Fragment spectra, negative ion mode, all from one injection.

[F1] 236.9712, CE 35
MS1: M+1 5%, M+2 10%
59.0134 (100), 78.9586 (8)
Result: Low-mass fragments fit 59.0134 C2H3O2-. Tentative formulas, best first: C6H5O8S- (46% of fragment height). If right, neutral C6H6O8S, [M-H]-. RT 11.3 min.

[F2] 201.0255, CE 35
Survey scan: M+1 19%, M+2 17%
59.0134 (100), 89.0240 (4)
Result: Not annotated. RT 11.3 min.

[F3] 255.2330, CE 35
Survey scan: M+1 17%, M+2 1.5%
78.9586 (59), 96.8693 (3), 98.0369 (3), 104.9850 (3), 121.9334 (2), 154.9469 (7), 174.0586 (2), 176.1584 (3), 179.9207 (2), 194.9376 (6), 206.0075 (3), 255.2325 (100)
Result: Best ion formula, uncertain: C16H31O2-. RT 11.5 min.

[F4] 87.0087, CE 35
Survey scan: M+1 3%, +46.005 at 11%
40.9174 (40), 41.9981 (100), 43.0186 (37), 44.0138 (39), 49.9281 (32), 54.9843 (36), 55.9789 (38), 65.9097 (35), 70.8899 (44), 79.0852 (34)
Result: Best ion formula, uncertain: C3H3O3-. Some main peaks are unassigned, so the spectrum may be mixed. RT 12.4 min.

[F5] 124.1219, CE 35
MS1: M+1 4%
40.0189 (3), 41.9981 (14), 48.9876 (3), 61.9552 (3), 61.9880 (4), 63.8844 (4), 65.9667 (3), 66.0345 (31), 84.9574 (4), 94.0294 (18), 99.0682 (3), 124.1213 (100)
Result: Not annotated. RT 12.4 min.

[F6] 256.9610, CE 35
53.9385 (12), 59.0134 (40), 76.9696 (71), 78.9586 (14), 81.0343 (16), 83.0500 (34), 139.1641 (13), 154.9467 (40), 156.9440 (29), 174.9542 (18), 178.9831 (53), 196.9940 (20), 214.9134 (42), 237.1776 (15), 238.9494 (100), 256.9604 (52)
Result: Likely inorganic or metal-containing ion. The spectrum may be mixed. RT 12.8 min.

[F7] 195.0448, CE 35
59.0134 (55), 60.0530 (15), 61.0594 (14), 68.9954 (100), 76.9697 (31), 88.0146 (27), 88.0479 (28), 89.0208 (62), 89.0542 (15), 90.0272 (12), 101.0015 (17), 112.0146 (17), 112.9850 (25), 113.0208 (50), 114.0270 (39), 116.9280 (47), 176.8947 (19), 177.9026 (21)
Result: Best ion formula, uncertain: C5H11N2O4S-. The call may need more than this one scan. Some main peaks are unassigned, so the spectrum may be mixed. The spectrum may be mixed. RT 13.1 min.

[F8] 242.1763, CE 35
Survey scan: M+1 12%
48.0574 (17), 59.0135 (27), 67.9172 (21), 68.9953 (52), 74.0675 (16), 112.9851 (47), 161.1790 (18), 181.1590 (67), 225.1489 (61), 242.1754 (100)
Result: C13H24NO3-; most likely C13H25NO3 as [M-H]-. No structure assigned. RT 13.4 min.

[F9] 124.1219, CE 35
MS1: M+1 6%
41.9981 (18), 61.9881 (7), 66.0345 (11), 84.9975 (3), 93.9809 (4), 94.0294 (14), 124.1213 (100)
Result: Unassigned. RT 13.8 min.

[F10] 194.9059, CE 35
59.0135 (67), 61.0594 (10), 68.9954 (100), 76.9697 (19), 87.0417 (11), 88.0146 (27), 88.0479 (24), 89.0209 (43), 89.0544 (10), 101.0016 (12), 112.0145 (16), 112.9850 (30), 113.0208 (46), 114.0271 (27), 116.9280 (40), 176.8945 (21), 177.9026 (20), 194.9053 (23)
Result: No confident match or formula. The spectrum may be mixed. RT 13.8 min.

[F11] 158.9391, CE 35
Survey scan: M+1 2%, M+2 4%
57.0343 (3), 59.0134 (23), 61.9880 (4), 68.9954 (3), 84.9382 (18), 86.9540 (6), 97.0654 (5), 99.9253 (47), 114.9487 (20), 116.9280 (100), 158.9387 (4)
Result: Likely inorganic or metal-containing ion. RT 14.1 min.

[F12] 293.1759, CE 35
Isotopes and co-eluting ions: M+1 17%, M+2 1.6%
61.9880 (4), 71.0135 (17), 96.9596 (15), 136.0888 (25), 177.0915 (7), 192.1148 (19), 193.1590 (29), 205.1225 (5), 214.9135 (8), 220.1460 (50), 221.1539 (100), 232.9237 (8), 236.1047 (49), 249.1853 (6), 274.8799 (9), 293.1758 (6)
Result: [M-H]- of C17H26O4; probably CC(C)(C)C1=CC(O)(CCC(=O)O)C=C(C(C)(C)C)C1=O or a near isomer. Likely class: Prenol lipids. RT 14.8 min.
Peak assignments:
293.1758 = C17H25O4- precursor
249.1853 = C16H25O2- (CO2 lost)
236.1047 = C13H16O4-•
221.1539 = C14H21O2- (C3H4O2 lost)
220.1460 = C14H20O2-•
205.1225 = C13H17O2- (C4H8O2 lost)
193.1590 = C13H21O-
192.1148 = C12H16O2-•
177.0915 = C11H13O2-
136.0888 = C9H12O-•
71.0135 = C3H3O2-
Possible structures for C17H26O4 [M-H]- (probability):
CC(C)(C)C1=CC(O)(CCC(=O)O)C=C(C(C)(C)C)C1=O: 44%
other: 56%

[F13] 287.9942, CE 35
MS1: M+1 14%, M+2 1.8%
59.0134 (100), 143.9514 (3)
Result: Low-mass fragments fit 59.0134 C2H3O2-. Tentative formulas, best first: C8H8N3O5P2- (93% of fragment height). RT 15.0 min.

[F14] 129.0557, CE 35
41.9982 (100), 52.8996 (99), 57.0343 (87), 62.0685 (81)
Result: The ion is C6H9O3-. Some main peaks are unassigned, so the spectrum may be mixed. RT 15.0 min.

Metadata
Source: Homo sapiens
MS platform: Thermo Orbitrap Fusion Lumos Tribrid
Run details: treatment: CD19 CAR T cell therapy; clinical group: leukemia, long-term responder to CD19 CAR T therapy; time: day 28 after CAR T infusion; material: bone marrow serum; method: HILIC negative; outcome: Long-term responders
Dataset: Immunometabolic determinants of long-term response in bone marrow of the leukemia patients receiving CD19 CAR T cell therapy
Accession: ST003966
